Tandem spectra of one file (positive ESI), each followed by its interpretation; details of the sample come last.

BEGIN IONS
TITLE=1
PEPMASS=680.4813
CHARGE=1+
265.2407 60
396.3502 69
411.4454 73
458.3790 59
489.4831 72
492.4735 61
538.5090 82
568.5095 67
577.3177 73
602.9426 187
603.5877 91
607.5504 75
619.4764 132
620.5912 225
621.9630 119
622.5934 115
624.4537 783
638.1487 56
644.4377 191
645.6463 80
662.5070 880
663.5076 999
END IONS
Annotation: Best ion formula, uncertain: C42H67NO4P+. This ion alone may not settle the call. Retention time: 75.4 min.

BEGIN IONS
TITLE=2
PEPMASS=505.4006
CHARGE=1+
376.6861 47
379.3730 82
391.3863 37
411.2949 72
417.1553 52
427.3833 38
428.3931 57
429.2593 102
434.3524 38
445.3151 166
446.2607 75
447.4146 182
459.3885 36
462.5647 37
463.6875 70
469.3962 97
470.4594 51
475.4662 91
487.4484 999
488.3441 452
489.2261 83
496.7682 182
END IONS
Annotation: Best ion formula, uncertain: C30H53N2O4+. A better scan would help confirm this. Some main peaks are unassigned, so the spectrum may be mixed. Retention time: 75.6 min.

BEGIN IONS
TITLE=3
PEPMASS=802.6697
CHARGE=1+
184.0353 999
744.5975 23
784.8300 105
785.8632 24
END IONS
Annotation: Best ion formula, uncertain: C46H93NO7P+. A better scan would help confirm this. Retention time: 75.7 min.

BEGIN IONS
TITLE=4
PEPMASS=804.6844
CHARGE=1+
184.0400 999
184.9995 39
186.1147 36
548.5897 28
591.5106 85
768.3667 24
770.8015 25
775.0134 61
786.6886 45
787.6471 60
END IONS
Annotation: Best ion formula, uncertain: C46H95NO7P+. A better scan would help confirm this. Retention time: 75.7 min.

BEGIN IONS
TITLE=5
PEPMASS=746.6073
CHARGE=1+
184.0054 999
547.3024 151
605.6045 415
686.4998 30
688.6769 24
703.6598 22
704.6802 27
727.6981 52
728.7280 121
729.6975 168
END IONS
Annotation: Best ion formula, uncertain: C42H85NO7P+. A better scan would help confirm this. Retention time: 75.9 min.

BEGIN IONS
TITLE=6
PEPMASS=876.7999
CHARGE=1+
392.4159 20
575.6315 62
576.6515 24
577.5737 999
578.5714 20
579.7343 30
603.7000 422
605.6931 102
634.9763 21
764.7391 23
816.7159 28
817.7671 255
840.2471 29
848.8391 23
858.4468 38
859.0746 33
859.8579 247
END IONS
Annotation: Best ion formula, uncertain: C55H106NO6+. Retention time: 76.0 min.

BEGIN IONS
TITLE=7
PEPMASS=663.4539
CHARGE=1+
439.2028 149 C26H32O4P+
495.2655 999 C30H40O4P+
551.3279 733 C34H48O4P+
607.3903 182 C38H56O4P+
END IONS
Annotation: [M+H]+ of C42H63O4P, probably Tris(2,4-di-tert-butylphenyl)phosphate, CC(C)(C)c1ccc(OP(=O)(Oc2ccc(C(C)(C)C)cc2C(C)(C)C)Oc2ccc(C(C)(C)C)cc2C(C)(C)C)c(C(C)(C)C)c1. Class: Organic phosphoric acids and derivatives. (p = 0.80). Retention time: 76.1 min.
Ranked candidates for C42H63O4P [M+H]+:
  Tris(2,4-di-tert-butylphenyl)phosphate, CC(C)(C)c1ccc(OP(=O)(Oc2ccc(C(C)(C)C)cc2C(C)(C)C)Oc2ccc(C(C)(C)C)cc2C(C)(C)C)c(C(C)(C)C)c1 (80%)
  tris(3,5-ditert-butylphenyl) phosphate, CC(C)(C)c1cc(OP(=O)(Oc2cc(C(C)(C)C)cc(C(C)(C)C)c2)Oc2cc(C(C)(C)C)cc(C(C)(C)C)c2)cc(C(C)(C)C)c1 (4%)
  something else (16%)

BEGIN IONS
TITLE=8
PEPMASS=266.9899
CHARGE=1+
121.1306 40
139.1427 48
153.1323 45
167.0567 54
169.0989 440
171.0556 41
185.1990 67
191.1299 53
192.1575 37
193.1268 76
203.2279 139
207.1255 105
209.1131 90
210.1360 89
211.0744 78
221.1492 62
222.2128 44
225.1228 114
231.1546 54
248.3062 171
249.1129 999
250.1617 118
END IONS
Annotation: Likely inorganic or metal-containing ion. A better scan would help confirm this. (p = 0.78). Retention time: 76.1 min.

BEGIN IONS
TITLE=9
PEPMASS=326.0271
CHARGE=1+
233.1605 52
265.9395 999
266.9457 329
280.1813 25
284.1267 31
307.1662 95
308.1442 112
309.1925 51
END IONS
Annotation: Likely inorganic or metal-containing ion. (p = 0.80). Retention time: 76.1 min.

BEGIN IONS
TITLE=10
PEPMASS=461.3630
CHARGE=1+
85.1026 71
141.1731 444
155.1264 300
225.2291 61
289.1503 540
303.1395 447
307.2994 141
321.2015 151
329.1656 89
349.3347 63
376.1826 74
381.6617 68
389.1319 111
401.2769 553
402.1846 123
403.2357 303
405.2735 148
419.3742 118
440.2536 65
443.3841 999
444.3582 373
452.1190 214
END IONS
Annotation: Best ion formula, uncertain: C29H49O4+. A better scan would help confirm this. Some main peaks are unassigned, so the spectrum may be mixed. Retention time: 76.1 min.

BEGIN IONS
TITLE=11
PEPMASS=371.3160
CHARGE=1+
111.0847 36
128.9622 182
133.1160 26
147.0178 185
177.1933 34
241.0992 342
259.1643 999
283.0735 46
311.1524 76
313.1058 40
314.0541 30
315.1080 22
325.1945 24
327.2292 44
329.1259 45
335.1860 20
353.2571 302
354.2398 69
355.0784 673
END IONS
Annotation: Best ion formula, uncertain: C22H43O4+. Some main peaks are unassigned, so the spectrum may be mixed. Retention time: 76.3 min.

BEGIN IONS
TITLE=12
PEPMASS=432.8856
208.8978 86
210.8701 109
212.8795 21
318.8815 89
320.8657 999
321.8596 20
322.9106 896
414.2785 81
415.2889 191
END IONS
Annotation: Likely inorganic or metal-containing ion. A better scan would help confirm this. (p = 0.78). Retention time: 76.4 min.

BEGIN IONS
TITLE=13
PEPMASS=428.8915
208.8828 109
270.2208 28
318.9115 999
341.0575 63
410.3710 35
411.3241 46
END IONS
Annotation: Likely inorganic or metal-containing ion. (p = 0.80). Retention time: 76.4 min.

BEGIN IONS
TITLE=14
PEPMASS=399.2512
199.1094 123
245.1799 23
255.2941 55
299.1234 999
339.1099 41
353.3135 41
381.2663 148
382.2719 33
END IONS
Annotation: Ion formula C18H40O7P+; adduct and structure open. A better scan would help confirm this. Retention time: 76.4 min.

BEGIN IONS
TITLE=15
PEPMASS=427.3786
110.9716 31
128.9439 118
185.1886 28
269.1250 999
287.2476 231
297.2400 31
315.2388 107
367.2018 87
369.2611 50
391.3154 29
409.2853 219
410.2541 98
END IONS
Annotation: Ion formula C26H51O4+; adduct and structure open. A better scan would help confirm this. Some main peaks are unassigned, so the spectrum may be mixed. Retention time: 76.6 min.

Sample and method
Organism: Homo sapiens
Acquired on: LTQ Orbitrap Velos
Study design: Human Calu-3 lung cells were infected with pandemic H1N1 influenza virus (Cal04) or mock-infected, and lipids were profiled over a time course. Five biological replicates per condition and time point were collected.
Method: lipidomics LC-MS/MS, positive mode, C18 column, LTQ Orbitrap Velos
Strain: Calu-3
Time: 12 h
Treatment: mock infection
Extract: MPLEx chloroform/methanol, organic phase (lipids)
Material: cultured lung cells, lipid extract
Study: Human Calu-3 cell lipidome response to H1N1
